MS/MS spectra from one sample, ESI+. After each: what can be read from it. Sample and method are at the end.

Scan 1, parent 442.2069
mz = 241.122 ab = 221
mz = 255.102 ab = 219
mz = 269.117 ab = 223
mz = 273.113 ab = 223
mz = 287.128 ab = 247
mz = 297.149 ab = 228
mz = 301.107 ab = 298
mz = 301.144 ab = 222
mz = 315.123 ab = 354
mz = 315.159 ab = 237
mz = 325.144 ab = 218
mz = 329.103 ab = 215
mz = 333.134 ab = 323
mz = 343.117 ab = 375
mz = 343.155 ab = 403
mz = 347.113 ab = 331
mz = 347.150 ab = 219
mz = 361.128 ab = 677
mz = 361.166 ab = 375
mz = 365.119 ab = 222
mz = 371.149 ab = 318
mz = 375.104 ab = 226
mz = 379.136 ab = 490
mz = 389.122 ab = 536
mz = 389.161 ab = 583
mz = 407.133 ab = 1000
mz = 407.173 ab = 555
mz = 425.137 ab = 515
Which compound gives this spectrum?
C21H32NO9+; most likely C21H28O9 as [M+NH4]+. No structure assigned. tR 4.8 min.

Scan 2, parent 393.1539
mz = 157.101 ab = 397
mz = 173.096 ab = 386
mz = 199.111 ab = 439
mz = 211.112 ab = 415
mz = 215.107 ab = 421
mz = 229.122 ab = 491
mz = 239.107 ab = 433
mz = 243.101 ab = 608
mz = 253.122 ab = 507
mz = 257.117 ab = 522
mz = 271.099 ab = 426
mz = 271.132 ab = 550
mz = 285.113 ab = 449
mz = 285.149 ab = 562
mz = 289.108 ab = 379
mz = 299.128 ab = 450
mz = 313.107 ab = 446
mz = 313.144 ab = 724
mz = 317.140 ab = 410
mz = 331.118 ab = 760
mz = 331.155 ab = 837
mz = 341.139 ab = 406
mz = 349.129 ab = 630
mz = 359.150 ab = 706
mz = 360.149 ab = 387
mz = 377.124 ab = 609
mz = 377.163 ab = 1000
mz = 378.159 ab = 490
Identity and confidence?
Best ion formula, uncertain: C20H25O8+. tR 4.8 min.
Fragment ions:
157.101 C12H13+
199.111 C14H15O+
211.112 C15H15O+
215.107 C14H15O2+
229.122 C15H17O2+
239.107 C16H15O2+
253.122 C17H17O2+
285.113 C17H17O4+
285.149 C18H21O3+
289.108 C16H17O5+
313.144 C19H21O4+
317.140 C18H21O5+
331.118 C18H19O6+
331.155 C19H23O5+
349.129 C18H21O7+
377.124 C19H21O8+

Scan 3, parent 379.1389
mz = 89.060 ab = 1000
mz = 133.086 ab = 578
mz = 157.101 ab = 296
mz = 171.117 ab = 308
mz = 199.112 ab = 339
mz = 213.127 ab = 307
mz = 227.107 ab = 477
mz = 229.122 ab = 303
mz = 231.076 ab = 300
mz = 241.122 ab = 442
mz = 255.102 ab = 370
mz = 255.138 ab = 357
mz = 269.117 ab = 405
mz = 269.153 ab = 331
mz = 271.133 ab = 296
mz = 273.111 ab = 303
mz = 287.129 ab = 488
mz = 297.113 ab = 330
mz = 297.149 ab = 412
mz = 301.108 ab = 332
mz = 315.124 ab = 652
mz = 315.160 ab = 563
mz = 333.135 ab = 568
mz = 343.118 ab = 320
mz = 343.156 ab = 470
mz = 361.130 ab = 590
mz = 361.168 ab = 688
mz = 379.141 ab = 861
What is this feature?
C19H23O8+; most likely C19H22O8 as [M+H]+. No structure assigned. tR 4.9 min.
Fragment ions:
89.060 C4H9O2+
133.086 C6H13O3+
157.101 C12H13+
171.117 C13H15+
199.112 C14H15O+
213.127 C15H17O+
227.107 C15H15O2+
255.102 C16H15O3+
269.117 C17H17O3+
271.133 C17H19O3+
287.129 C17H19O4+
297.113 C18H17O4+
301.108 C17H17O5+
315.124 C18H19O5+
333.135 C18H21O6+
343.118 C19H19O6+
361.130 C19H21O7+
379.141 C19H23O8+ (precursor)

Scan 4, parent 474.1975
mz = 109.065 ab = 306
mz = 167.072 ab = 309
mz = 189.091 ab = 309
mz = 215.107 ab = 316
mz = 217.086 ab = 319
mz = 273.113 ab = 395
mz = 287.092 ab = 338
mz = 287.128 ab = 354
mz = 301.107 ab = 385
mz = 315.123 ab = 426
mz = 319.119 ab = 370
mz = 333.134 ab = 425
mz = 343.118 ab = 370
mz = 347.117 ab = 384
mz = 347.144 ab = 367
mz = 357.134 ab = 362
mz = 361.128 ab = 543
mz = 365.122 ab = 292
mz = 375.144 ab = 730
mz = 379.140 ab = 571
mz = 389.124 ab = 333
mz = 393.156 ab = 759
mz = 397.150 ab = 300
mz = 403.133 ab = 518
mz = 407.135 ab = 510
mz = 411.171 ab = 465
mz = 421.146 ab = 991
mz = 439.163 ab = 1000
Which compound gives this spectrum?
Composition C21H32NO11+; not identified further. tR 5.0 min.
Fragment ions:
109.065 C7H9O+
167.072 C9H11O3+
215.107 C14H15O2+
217.086 C13H13O3+
315.123 C18H19O5+
333.134 C18H21O6+
343.118 C19H19O6+
357.134 C20H21O6+
375.144 C20H23O7+
379.140 C19H23O8+
389.124 C20H21O8+
393.156 C20H25O8+
397.150 C19H25O9+
407.135 C20H23O9+

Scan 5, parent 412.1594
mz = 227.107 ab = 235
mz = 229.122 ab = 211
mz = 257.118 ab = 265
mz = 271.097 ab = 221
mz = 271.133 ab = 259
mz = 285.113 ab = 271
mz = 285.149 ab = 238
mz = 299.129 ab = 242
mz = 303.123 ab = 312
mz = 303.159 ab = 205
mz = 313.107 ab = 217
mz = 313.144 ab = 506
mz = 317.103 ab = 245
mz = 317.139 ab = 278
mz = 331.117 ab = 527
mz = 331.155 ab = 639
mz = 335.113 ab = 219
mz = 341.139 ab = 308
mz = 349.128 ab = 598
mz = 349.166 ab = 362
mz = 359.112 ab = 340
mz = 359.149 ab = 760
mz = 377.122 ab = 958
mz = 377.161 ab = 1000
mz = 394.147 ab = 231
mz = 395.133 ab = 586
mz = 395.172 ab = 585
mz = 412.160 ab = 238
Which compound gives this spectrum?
C19H26NO9+; most likely C19H22O9 as [M+NH4]+. No structure assigned. tR 4.8 min.

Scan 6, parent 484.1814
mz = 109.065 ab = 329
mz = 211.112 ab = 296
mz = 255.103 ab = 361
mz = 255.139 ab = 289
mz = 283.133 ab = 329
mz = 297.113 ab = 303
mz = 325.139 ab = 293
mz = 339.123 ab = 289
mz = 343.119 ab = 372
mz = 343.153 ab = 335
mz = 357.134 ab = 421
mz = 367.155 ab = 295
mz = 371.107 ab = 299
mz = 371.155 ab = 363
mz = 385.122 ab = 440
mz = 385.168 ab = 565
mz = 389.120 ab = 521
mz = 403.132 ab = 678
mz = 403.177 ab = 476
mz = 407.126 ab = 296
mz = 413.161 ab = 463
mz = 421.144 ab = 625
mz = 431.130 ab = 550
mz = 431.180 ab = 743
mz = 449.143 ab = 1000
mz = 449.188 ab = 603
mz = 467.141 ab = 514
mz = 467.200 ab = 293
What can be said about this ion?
Best ion formula, uncertain: C22H30NO11+. tR 4.8 min.

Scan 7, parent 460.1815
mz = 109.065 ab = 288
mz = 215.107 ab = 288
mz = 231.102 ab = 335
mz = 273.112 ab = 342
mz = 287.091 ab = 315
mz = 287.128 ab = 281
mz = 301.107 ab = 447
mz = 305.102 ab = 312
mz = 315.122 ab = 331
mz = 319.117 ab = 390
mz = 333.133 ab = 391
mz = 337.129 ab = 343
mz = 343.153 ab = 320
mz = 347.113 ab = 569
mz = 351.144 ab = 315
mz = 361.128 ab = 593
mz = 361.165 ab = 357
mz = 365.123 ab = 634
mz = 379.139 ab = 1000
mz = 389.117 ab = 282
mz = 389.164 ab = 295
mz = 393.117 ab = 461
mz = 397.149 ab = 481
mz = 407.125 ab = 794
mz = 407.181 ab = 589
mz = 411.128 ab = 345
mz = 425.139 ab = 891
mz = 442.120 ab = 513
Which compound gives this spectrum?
Composition C20H30NO11+; not identified further. tR 4.8 min.

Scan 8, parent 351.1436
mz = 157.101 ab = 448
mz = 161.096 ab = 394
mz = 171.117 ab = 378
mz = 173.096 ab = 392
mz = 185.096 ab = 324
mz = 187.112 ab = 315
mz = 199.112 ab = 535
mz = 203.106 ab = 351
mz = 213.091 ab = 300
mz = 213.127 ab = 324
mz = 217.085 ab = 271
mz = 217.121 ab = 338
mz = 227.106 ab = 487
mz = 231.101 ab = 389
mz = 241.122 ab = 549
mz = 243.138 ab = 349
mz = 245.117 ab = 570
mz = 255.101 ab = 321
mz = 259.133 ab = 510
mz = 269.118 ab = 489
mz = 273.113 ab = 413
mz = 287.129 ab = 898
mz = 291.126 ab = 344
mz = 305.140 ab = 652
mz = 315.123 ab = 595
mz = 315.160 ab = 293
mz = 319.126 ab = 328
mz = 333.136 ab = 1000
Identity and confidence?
Losses from the precursor: 2 H2O to 315.123, CH2O2 to 305.140, CH2O2 + H2O to 287.129. By mass alone: 171.117 C13H15+, 157.101 C12H13+. Formula: undetermined. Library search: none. tR 4.8 min.

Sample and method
Source given for the study: environmental samples
Instrument: Q Exactive
Preparation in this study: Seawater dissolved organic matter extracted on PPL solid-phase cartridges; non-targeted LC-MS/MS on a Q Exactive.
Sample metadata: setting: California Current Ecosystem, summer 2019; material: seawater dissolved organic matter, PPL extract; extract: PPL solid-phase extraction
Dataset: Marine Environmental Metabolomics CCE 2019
